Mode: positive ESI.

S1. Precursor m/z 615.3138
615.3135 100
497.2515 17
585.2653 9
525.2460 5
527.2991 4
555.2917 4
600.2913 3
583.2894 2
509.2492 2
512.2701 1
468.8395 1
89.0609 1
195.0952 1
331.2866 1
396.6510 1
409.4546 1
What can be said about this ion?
Tentative composition C32H48NaO10+. Estimated probability 0.89. CE 27.5.
Assigned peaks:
- 497.2515 C27H38NaO7+
- 525.2460 C28H38NaO8+ (loss of C4H10O2)
- 555.2917 C30H44NaO8+ (loss of C2H4O2)
- 583.2894 C31H44NaO9+ (loss of CH4O)
- 600.2913 C31H45NaO10+•
- 615.3135 C32H48NaO10+ (precursor)

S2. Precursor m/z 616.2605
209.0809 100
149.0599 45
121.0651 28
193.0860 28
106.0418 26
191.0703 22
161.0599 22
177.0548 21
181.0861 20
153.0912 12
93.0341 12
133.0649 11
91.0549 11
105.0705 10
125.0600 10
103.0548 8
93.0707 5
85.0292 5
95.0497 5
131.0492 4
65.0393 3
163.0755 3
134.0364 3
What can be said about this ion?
Tentatively COc1cc(C=CCO)cc(OC)c1OC(CO)C(O)c1cc(OC)c(OC2OC(CO)C(O)C(O)C2O)c(OC)c1 or a related isomer (C28H38O14, [M+NH4]+). Estimated probability 0.52. CE 27.5.
Assigned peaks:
- 85.0292 C4H5O2+
- 91.0549 C7H7+
- 93.0341 C6H5O+
- 93.0707 C7H9+
- 95.0497 C6H7O+
- 103.0548 C8H7+
- 105.0705 C8H9+
- 106.0418 C7H6O+•
- 121.0651 C8H9O+
- 125.0600 C7H9O2+
- 133.0649 C9H9O+
- 149.0599 C9H9O2+
- 153.0912 C9H13O2+
- 161.0599 C10H9O2+
- 177.0548 C10H9O3+
- 181.0861 C10H13O3+
- 191.0703 C11H11O3+
- 193.0860 C11H13O3+
- 209.0809 C11H13O4+

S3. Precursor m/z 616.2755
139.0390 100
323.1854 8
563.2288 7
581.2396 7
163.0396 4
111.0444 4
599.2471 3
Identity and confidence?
Tentative composition C32H42NO11+. Estimated probability 0.63. CE 27.5.
Assigned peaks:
- 139.0390 C7H7O3+
- 163.0396 C9H7O3+
- 323.1854 C18H27O5+
- 563.2288 C32H35O9+ (loss of 2 H2O + NH3)
- 581.2396 C32H37O10+ (loss of H2O + NH3)

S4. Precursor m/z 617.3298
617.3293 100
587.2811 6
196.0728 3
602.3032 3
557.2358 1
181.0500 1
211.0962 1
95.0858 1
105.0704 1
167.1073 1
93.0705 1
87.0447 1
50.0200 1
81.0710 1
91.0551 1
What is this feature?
Tentative composition C32H50NaO10+. Estimated probability 0.67. CE 27.5.
Chance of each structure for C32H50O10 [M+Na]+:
- CCC(O)C(C)C1OC1CC(C)C=CC=C(C)C1OC(=O)CC(O)CC(OC(C)=O)C(C)(O)C(OC(C)=O)C=CC1C (0.08)
- CCC(OC(=O)CO)C(C)C1OC1CC(C)C=CC=C(C)C1OC(=O)CC(O)CCC(C)(O)C(OC(C)=O)C=CC1C (0.04)
- CCC(O)C(C)C1OC1CC(C)C=CC=C(C)C1OC(=O)CC(O)CCC(O)(COC(C)=O)C(OC(C)=O)C=CC1C (in silico) (0.04)
- other (0.84)
Assigned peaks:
- 87.0447 C4H7O2+
- 91.0551 C7H7+
- 93.0705 C7H9+
- 95.0858 C7H11+
- 105.0704 C8H9+
- 167.1073 C10H15O2+
- 181.0500 C9H9O4+
- 196.0728 C10H12O4+•
- 211.0962 C11H15O4+
- 587.2811 C30H44NaO10+ (loss of C2H6)
- 617.3293 C32H50NaO10+ (precursor)

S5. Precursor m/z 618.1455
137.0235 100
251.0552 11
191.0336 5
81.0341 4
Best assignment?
C28H28NO15+; most likely C28H24O15 as [M+NH4]+. No structure assigned. Estimated probability 0.72. CE 27.5.
Assigned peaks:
- 81.0341 C5H5O+
- 137.0235 C7H5O3+
- 191.0336 C10H7O4+
- 251.0552 C12H11O6+

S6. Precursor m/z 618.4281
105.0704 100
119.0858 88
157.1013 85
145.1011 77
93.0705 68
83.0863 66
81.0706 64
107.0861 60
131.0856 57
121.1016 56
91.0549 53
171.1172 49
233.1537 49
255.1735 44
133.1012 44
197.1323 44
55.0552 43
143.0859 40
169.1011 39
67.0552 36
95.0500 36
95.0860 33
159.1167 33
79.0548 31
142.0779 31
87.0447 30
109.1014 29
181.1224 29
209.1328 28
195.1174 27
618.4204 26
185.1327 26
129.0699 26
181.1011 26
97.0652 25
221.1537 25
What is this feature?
Low-mass fragments fit 171.1172 C13H15+, 169.1011 C13H13+, 159.1167 C12H15+, 157.1013 C12H13+, 145.1011 C11H13+, 143.0859 C11H11+, 133.1012 C10H13+, 131.0856 C10H11+, 129.0699 C10H9+, 121.1016 C9H13+, 119.0858 C9H11+, 109.1014 C8H13+, 107.0861 C8H11+, 105.0704 C8H9+, 97.0652 C6H9O+, 95.0860 C7H11+. Formula candidates: C36H61NO5P+ 0.12. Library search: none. CE 27.5.

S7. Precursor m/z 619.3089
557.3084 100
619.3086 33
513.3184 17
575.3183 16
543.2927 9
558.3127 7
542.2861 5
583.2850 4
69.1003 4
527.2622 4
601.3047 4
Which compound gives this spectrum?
Tentative composition C31H48NaO11+. Estimated probability 0.82. CE 27.5.
Assigned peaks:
- 513.3184 C29H46NaO6+
- 543.2927 C29H44NaO8+ (loss of C2H4O3)
- 557.3084 C30H46NaO8+ (loss of CH2O3)
- 575.3183 C30H48NaO9+ (loss of CO2)
- 619.3086 C31H48NaO11+ (precursor)

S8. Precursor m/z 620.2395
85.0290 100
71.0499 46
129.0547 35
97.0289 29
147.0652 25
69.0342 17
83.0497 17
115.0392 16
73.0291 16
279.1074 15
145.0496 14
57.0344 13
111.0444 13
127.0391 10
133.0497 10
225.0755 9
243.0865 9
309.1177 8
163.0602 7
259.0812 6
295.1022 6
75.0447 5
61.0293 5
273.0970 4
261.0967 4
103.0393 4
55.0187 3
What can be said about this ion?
Tentative composition C23H42NO18+. Estimated probability 0.65. CE 27.5.
Assigned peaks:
- 57.0344 C3H5O+
- 61.0293 C2H5O2+
- 69.0342 C4H5O+
- 71.0499 C4H7O+
- 73.0291 C3H5O2+
- 75.0447 C3H7O2+
- 83.0497 C5H7O+
- 85.0290 C4H5O2+
- 97.0289 C5H5O2+
- 111.0444 C6H7O2+
- 115.0392 C5H7O3+
- 127.0391 C6H7O3+
- 129.0547 C6H9O3+
- 133.0497 C5H9O4+
- 145.0496 C6H9O4+
- 147.0652 C6H11O4+
- 163.0602 C6H11O5+
- 225.0755 C11H13O5+
- 243.0865 C11H15O6+
- 259.0812 C11H15O7+
- 261.0967 C11H17O7+
- 273.0970 C12H17O7+
- 279.1074 C11H19O8+
- 295.1022 C11H19O9+
- 309.1177 C12H21O9+

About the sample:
Species named by the depositors: Ardisia japonica
Mass spectrometer: Q Exactive
Study: Reference metabolome of Ardisia japonica, several tissues, redundant spectra removed
